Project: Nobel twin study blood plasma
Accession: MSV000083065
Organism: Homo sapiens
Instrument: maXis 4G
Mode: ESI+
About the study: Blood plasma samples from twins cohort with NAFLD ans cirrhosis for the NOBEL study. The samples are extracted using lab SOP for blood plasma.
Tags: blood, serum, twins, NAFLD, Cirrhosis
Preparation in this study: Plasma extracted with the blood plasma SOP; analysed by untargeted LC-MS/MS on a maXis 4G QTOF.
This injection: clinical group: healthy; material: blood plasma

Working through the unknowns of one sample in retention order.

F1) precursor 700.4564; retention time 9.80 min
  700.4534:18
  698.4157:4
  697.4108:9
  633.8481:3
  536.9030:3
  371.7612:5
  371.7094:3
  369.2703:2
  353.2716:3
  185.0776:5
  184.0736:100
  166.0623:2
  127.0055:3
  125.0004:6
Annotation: Ion formula probably C37H67NO9P+. A better scan would help confirm this.
Peak assignments: 125.0004: C2H6O4P+; 184.0736: C5H15NO4P+; 700.4534: C37H67NO9P+ precursor

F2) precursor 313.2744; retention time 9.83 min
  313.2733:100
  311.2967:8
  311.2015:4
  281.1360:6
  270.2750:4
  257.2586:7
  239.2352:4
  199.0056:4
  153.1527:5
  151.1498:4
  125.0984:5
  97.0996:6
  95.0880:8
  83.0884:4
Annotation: Ion formula probably C19H37O3+.

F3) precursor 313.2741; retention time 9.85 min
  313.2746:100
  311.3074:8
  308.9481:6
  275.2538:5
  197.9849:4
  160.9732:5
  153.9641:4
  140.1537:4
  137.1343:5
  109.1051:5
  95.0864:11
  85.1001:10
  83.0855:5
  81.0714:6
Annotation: Ion formula probably C19H37O3+.

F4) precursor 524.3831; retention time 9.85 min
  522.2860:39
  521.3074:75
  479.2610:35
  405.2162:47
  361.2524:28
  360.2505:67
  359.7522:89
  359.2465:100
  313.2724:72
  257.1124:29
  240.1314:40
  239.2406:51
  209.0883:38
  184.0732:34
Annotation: No confident formula. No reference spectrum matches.

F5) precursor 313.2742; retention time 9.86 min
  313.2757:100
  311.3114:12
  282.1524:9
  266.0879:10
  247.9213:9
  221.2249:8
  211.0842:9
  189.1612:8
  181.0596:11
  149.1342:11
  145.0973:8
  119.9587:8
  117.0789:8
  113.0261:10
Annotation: Ion formula probably C19H37O3+.

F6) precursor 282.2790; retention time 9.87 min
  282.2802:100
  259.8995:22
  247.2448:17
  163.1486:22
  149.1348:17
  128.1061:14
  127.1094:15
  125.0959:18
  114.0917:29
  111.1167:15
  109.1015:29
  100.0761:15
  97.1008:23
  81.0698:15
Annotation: Ion C18H36NO+, likely [M+H]+ of C18H35NO; structure open.

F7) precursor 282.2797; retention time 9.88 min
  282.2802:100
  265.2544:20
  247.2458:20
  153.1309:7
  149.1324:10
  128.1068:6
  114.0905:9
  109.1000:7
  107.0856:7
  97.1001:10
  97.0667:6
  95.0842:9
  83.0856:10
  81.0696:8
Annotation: A weak lead: FA 18:1 amide, C18H35NO, [M+H]+.
Peak assignments: 81.0696: C6H9+; 83.0856: C6H11+ loss of C12H25NO; 97.1001: C7H13+ loss of C11H23NO; 107.0856: C8H11+ loss of C10H25NO; 109.1000: C8H13+ loss of C10H23NO; 114.0905: C6H12NO+ loss of C12H24; 128.1068: C7H14NO+ loss of C11H22; 149.1324: C11H17+ loss of C7H19NO; 265.2544: C18H33O+ loss of NH3; 282.2802: C18H36NO+ precursor

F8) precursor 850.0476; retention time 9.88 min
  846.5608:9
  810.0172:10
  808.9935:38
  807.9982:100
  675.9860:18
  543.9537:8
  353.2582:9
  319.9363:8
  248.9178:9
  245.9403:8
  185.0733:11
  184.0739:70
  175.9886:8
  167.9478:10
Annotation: Precursor loses C3H6 to 807.9982. No confident formula. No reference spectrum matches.

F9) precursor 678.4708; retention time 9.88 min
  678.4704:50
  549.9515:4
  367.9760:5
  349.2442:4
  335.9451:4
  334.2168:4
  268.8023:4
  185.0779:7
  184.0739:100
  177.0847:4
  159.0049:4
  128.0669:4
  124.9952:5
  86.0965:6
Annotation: Probably PC 27:1;O, C35H68NO9P, as [M+H]+.
Peak assignments: 86.0965: C5H12N+; 184.0739: C5H15NO4P+; 678.4704: C35H69NO9P+ precursor

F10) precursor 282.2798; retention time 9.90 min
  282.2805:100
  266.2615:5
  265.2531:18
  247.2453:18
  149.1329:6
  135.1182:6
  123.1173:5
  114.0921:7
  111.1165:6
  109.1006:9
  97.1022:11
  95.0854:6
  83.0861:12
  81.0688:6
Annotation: Composition C18H36NO+; not identified further.
Peak assignments: 81.0688: C6H9+; 83.0861: C6H11+ loss of C12H25NO; 95.0854: C7H11+ loss of C11H25NO; 97.1022: C7H13+ loss of C11H23NO; 109.1006: C8H13+ loss of C10H23NO; 111.1165: C8H15+ loss of C10H21NO; 114.0921: C6H12NO+ loss of C12H24; 123.1173: C9H15+ loss of C9H21NO; 149.1329: C11H17+ loss of C7H19NO; 265.2531: C18H33O+ loss of NH3; 282.2805: C18H36NO+ precursor

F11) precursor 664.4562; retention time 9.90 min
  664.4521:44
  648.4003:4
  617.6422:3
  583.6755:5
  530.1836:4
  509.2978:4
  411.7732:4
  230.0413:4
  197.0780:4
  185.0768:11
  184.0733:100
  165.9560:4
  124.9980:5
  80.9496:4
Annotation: Ion C34H67NO9P+, likely [M+H]+ of C34H66NO9P; structure open. Class: Glycerophospholipids.
Peak assignments: 184.0733: C5H15NO4P+; 664.4521: C34H67NO9P+ precursor

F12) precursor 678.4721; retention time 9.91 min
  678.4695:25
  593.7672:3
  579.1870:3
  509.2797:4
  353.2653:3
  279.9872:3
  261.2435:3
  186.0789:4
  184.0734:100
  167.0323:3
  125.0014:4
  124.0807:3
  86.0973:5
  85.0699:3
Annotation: Ion formula probably C35H69NO9P+. Class: Glycerophospholipids.
Peak assignments: 86.0973: C5H12N+; 184.0734: C5H15NO4P+; 678.4695: C35H69NO9P+ precursor

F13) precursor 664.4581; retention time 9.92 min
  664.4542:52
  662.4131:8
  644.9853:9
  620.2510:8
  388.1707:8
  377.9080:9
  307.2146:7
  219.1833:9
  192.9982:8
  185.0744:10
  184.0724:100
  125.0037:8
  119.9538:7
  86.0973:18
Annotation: A weak lead: PC 26:1;O, C34H66NO9P, [M+H]+.
Peak assignments: 86.0973: C5H12N+; 184.0724: C5H15NO4P+; 388.1707: C14H31NO9P+; 664.4542: C34H67NO9P+ precursor

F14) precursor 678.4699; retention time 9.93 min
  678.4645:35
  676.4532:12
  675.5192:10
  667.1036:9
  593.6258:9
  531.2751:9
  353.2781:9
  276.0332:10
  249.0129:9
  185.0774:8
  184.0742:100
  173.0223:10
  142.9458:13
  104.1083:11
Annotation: Ion formula probably C35H69NO9P+. Class: Glycerophospholipids.
Peak assignments: 184.0742: C5H15NO4P+; 678.4645: C35H69NO9P+ precursor

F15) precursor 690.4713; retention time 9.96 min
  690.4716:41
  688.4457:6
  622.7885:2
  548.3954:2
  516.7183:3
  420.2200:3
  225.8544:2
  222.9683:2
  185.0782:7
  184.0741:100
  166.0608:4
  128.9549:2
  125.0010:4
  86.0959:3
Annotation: Composition C36H69NO9P+; not identified further. Class: Glycerophospholipids. A better scan would help confirm this.
Peak assignments: 184.0741: C5H15NO4P+; 690.4716: C36H69NO9P+ precursor
